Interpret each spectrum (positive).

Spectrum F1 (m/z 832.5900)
353.238=23 C23H31NO2+•
355.259=24
371.256=37 C24H35O3+
372.264=20 C24H36O3+•
373.270=100
389.268=36 C24H37O4+
391.284=36 C24H39O4+
407.277=23 C31H35+
429.261=22 C33H33+
431.276=22 C33H35+
Tentative composition C48H82NO10+. Observed at 318 s.

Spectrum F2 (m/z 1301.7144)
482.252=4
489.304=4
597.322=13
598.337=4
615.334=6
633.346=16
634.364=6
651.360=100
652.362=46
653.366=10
Tentative composition C64H101N8O20+. Another ion of the same compound would help confirm this. Some main peaks are unassigned, so the spectrum may be mixed. Observed at 238 s.

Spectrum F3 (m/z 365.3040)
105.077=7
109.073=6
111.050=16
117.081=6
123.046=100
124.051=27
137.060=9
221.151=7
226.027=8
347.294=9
Tentative composition C23H41O3+. Some main peaks are unassigned, so the spectrum may be mixed. Observed at 459 s.

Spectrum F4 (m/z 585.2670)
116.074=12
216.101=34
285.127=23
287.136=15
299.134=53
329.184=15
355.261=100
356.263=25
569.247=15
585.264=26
Tentative composition C33H37N4O6+. Observed at 315 s.

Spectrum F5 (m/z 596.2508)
126.026=19
180.104=73 C7H18NO2S+
208.062=19 C10H10NO4+
209.133=19 C16H17+
301.158=100 C22H21O+
302.162=31
319.245=21 C21H35S+
337.256=60
462.272=55
463.276=18
Likely formula C26H45NO10S2 ([M+H]+, ion C26H46NO10S2+). Class: Steroids and steroid derivatives. Observed at 430 s.
Ranked candidates for C26H45NO10S2 [M+H]+: 3-Sulfocholyltaurine, CC(CCC(=O)NCCS(=O)(=O)O)C1CCC2C3C(O)CC4CC(OS(=O)(=O)O)CCC4(C)C3CC(O)C12C (22%) | CC(CCC(=O)NCCS(=O)(=O)O)C1CCC2C3C(OS(=O)(=O)O)CC4CC(O)CCC4(C)C3CC(O)C12C (6%) | not listed (72%)

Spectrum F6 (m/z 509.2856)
109.103=15
126.024=63 C5H6N2S+•
135.119=14
144.101=16 C7H14NO2+
177.163=15
259.190=42 C14H27O4+
297.207=14 C17H29O4+
330.173=23 C16H28NO4S+
384.274=100 C21H38NO5+
509.288=62 C23H45N2O8S+ (precursor)
Likely formula C23H44N2O8S ([M+H]+, ion C23H45N2O8S+). This scan alone may not settle the call. Observed at 262 s.
Ranked candidates for C23H44N2O8S [M+H]+: C[N+](C)(C)CC(CC(=O)[O-])OC(=O)CCCCCCCCCCCCC(=O)NCCS(=O)(=O)O (in silico) (18%) | not listed (82%)

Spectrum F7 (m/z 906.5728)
337.249=17
462.266=100
463.270=33
464.267=9
480.288=12
498.287=19
520.265=21 C28H40O9+•
618.221=10
834.525=14 C46H76NO10S+
906.585=9 C50H84NO11S+ (precursor)
Likely formula C50H83NO11S ([M+H]+, ion C50H84NO11S+). Observed at 411 s.
Ranked candidates for C50H83NO11S [M+H]+: CC(CCC(=O)OC1CCC2(C)C(C1)CC(O)C1C2CC(O)C2(C)C(C(C)CCC(=O)NCCS(=O)(=O)O)CCC12)C1CCC2C3C(O)CC4CC(O)CCC4(C)C3CC(O)C12C (39%) | CC(CCC(=O)NCCS(=O)(=O)OC1CCC2(C)C(C1)CC(O)C1C2CC(O)C2(C)C(C(C)CCC(=O)O)CCC12)C1CCC2C3C(O)CC4CC(O)CCC4(C)C3CC(O)C12C (24%) | not listed (37%)

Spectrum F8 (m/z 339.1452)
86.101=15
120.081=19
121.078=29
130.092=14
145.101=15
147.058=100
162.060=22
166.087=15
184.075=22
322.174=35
By mass alone: 120.081 C8H10N+. Formula: undetermined. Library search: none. Observed at 167 s.

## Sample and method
Species: Mus musculus
Acquired on: maXis 4G
Preparation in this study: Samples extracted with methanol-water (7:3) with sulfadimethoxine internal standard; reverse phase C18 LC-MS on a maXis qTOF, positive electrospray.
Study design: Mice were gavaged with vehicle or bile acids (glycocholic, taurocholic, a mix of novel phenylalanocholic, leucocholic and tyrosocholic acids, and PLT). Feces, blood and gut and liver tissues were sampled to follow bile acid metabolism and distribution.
Sample metadata: extract: methanol-water (7:3); material: feces; treatment: taurocholic acid gavage
Study: Bile acids gavage experiment
